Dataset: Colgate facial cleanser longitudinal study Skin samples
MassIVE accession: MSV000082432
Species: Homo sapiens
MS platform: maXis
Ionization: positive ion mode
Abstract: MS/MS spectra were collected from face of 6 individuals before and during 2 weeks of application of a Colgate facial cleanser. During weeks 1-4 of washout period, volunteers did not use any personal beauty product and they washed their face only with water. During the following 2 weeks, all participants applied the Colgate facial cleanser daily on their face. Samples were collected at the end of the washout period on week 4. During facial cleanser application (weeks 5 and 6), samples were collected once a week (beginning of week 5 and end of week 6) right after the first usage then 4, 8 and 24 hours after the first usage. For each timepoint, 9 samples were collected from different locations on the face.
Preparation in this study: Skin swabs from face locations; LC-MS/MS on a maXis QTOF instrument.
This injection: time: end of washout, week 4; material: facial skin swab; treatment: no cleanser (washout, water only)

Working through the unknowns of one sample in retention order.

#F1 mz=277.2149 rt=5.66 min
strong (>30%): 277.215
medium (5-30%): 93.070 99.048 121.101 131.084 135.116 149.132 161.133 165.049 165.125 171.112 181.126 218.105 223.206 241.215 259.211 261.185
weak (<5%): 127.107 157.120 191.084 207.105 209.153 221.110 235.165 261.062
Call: Ion formula C18H29O2+; adduct and structure open. This scan alone may not settle the call.

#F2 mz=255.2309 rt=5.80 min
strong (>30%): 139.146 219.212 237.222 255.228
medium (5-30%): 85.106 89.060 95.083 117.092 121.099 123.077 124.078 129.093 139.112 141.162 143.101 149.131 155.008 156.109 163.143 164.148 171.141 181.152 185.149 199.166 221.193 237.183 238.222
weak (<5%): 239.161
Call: Likely formula C16H30O2 ([M+H]+, ion C16H31O2+). Much of the strong signal is not assigned to this ion.

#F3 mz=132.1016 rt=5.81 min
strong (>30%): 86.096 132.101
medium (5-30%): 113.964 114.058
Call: Likely formula C6H13NO2 ([M+H]+, ion C6H14NO2+).

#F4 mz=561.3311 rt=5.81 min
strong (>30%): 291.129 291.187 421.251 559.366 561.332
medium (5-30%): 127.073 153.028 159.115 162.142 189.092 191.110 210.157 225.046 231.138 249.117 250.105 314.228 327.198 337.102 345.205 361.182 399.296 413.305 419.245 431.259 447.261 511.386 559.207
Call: Ion formula C25H53O11S+; adduct and structure open. This scan alone may not settle the call. Much of the strong signal is not assigned to this ion.

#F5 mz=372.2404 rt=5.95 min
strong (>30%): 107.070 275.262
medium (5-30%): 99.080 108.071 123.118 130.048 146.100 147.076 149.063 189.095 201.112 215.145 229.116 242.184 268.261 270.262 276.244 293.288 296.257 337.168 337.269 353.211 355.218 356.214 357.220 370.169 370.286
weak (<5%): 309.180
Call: Tentative composition C16H38NO6S+. Another ion of the same compound would help confirm this.

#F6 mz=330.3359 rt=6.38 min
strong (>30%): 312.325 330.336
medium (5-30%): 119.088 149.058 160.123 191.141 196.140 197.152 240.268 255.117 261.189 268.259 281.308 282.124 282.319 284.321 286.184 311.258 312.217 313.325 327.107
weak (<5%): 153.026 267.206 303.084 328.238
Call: Tentative composition C20H44NO2+.

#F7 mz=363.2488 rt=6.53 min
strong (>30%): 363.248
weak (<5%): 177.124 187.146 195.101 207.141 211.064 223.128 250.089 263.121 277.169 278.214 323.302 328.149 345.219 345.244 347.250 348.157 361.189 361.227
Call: Tentative composition C20H36NaO4+. This scan alone may not settle the call.

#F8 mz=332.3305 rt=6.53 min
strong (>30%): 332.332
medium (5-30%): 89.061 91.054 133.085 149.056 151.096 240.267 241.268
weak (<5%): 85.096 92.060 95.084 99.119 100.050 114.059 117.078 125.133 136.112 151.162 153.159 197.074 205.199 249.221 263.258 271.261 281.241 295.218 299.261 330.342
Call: [M]+ of C23H42N; a weak lead is Benzyl-dimethyl-tetradecylammonium, CCCCCCCCCCCCCC[N+](C)(C)Cc1ccccc1 or something close to it.

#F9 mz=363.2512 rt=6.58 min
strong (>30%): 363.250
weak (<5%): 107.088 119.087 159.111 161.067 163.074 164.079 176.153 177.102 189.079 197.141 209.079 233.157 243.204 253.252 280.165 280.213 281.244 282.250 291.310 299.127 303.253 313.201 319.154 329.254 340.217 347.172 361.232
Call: Tentative composition C20H36NaO4+. This scan alone may not settle the call.

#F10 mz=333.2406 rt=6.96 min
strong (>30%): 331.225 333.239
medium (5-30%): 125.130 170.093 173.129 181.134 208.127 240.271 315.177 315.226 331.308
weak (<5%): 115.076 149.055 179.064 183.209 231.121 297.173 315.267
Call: Tentative composition C16H33N2O5+. This scan alone may not settle the call.

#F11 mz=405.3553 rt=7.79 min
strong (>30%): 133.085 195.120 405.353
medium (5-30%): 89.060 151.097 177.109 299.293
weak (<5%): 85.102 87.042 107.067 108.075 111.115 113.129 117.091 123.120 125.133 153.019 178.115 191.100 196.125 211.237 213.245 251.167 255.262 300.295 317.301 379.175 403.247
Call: Ion formula C23H49O5+; adduct and structure open. This scan alone may not settle the call.

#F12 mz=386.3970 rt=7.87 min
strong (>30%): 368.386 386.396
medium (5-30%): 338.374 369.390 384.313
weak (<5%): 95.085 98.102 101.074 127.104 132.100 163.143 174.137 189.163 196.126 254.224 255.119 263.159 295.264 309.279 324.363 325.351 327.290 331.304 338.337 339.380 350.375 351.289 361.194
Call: Tentative composition C24H52NO2+. Estimated probability 0.82.
Peak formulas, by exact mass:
  95.085 C7H11+
  324.363 C22H46N+ (C2H6O2 lost)
  350.375 C24H48N+ (2 H2O lost)
  368.386 C24H50NO+ (H2O lost)
  386.396 C24H52NO2+ precursor

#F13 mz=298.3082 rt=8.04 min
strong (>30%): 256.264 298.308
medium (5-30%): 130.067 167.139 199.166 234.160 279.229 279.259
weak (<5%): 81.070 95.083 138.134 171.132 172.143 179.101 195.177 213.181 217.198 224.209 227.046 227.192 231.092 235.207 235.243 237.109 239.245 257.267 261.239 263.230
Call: Tentative composition C19H40NO+. This scan alone may not settle the call.

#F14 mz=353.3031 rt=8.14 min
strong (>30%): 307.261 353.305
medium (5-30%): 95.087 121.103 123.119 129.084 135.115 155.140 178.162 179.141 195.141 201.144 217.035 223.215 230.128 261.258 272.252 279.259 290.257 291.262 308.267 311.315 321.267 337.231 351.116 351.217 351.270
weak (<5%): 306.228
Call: Tentative composition C22H41O3+. This scan alone may not settle the call. Estimated probability 0.81.
Peak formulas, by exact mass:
  95.087 C7H11+
  135.115 C10H15+
  179.141 C12H19O+
  261.258 C19H33+ (C3H8O3 lost)
  307.261 C20H35O2+ (C2H6O lost)
  353.305 C22H41O3+ precursor

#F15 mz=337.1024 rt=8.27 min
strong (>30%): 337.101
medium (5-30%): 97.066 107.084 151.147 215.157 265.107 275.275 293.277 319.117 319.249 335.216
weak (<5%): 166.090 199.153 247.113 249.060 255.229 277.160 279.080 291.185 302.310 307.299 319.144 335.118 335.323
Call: Tentative composition C18H18NaO5+. This scan alone may not settle the call.

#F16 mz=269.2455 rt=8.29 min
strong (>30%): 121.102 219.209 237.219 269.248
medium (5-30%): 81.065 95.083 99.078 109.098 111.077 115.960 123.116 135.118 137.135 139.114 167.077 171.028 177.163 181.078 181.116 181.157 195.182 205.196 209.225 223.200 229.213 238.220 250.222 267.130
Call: Tentative composition C17H33O2+. Much of the strong signal is not assigned to this ion.

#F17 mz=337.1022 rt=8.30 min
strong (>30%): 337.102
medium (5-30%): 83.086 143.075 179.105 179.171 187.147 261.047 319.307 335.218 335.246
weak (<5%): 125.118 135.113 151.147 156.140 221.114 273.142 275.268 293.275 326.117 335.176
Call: Tentative composition C18H18NaO5+. This scan alone may not settle the call.

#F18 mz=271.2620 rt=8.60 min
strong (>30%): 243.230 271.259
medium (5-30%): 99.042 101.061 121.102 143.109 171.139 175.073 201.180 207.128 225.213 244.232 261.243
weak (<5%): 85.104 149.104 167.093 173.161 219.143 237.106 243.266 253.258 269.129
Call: Candidate ion formulas, none certain: C17H35O2+, score 0.38. Mass differences fit C2H4 to 243.230. Fragments with one fitting formula: 171.139 C10H19O2+, 101.061 C5H9O2+.

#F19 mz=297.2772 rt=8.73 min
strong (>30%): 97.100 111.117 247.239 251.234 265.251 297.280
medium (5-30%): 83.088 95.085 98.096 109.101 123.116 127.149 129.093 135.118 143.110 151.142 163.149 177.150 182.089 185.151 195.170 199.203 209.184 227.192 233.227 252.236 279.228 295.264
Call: Ion formula C19H37O2+; adduct and structure open.
